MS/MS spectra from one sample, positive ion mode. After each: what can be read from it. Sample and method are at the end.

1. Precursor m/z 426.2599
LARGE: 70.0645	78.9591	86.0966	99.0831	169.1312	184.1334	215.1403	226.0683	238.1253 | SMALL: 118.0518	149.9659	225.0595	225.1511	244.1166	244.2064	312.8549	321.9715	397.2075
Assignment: By mass alone: 86.0966 C5H12N+, 70.0645 C4H8N+. Commonly read as 86.0966 (leucine or isoleucine immonium), 70.0645 (proline immonium), though other structures fit. No confident formula. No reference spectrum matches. tR 737 s.

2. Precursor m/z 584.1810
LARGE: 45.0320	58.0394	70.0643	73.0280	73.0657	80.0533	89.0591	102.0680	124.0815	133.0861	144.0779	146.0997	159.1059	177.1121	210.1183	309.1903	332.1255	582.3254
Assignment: By mass alone: 89.0591 C4H9O2+, 73.0657 C4H9O+, 73.0280 C3H5O2+, 70.0643 C4H8N+. Commonly read as 89.0591 (polyethylene glycol unit), 70.0643 (proline immonium), though other structures fit. No confident formula. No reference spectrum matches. tR 748 s.

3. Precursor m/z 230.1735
LARGE: 69.0685	77.0036	82.9440	86.0960 [C5H12N+]	87.0990	101.0067	108.0439 [C6H6NO+]	123.1159	136.9738 | SMALL: 71.0688	71.0852 [C5H11+]	132.1102	147.0464
Assignment: C12H24NO3+; most likely C12H23NO3 as [M+H]+. No structure assigned. Likely class: Carboxylic acids and derivatives. A better scan would help confirm this. (p = 0.85). tR 710 s.

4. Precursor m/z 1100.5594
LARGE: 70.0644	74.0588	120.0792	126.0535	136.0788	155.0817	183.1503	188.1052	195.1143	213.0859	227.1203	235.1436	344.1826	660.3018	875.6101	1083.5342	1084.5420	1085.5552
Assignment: Mass differences fit NH3 to 1083.5342. By mass alone: 70.0644 C4H8N+. Commonly read as 70.0644 (proline immonium), though other structures fit. No confident formula. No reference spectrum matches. tR 706 s.

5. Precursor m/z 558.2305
LARGE: 70.0647 [C4H8N+]	203.1472 [C11H23OS+]	211.0206	219.1754 [C15H23O+]	220.1789 | SMALL: 89.0581	130.0499 [C5H8NO3+]	158.9631	204.1456	213.0132 [C7H5N2O6+]	340.0641 [C10H18N3O6S2+]	547.1368
Assignment: C25H40N3O7S2+; most likely C25H39N3O7S2 as [M+H]+. No structure assigned. Likely class: Carboxylic acids and derivatives. (p = 0.85). tR 735 s.
Structure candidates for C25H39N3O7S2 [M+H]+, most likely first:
- CC(C)(C)c1cc(CSSCC(NC(=O)CCC(N)C(=O)O)C(=O)NCC(=O)O)cc(C(C)(C)C)c1O (in silico), p=0.20
- not listed, p=0.80

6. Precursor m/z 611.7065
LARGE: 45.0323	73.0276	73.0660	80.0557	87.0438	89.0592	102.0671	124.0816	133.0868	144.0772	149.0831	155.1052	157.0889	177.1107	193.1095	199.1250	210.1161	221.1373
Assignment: By mass alone: 133.0868 C6H13O3+, 89.0592 C4H9O2+, 87.0438 C4H7O2+, 73.0276 C3H5O2+. Commonly read as 133.0868 (polyethylene glycol unit), 89.0592 (polyethylene glycol unit), though other structures fit. No confident formula. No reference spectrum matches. tR 750 s.

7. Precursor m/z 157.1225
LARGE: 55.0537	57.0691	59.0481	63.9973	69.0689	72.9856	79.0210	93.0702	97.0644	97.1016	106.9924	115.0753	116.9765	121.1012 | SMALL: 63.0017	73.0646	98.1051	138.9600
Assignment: Mass differences fit 2 H2O to 121.1012, C3H6 to 115.0753, C2H4O2 to 97.1016. By mass alone: 97.1016 C7H13+, 57.0691 C4H9+, 55.0537 C4H7+. No confident formula. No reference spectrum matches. tR 736 s.

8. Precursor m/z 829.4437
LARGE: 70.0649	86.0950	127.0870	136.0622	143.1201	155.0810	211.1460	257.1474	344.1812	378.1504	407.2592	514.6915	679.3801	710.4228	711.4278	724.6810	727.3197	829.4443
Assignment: By mass alone: 127.0870 C6H11N2O+, 70.0649 C4H8N+. Commonly read as 70.0649 (proline immonium), though other structures fit. No confident formula. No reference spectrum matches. tR 705 s.

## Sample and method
Species: Pseudomonas aeruginosa
Mass spectrometer: timsTOF Pro
Strain: isolate MHH17767
Material: bacterial cell pellet
Method: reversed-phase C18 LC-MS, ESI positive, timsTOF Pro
Medium: LB medium
Extract: methanol
Time: grown to OD600 about 2
Data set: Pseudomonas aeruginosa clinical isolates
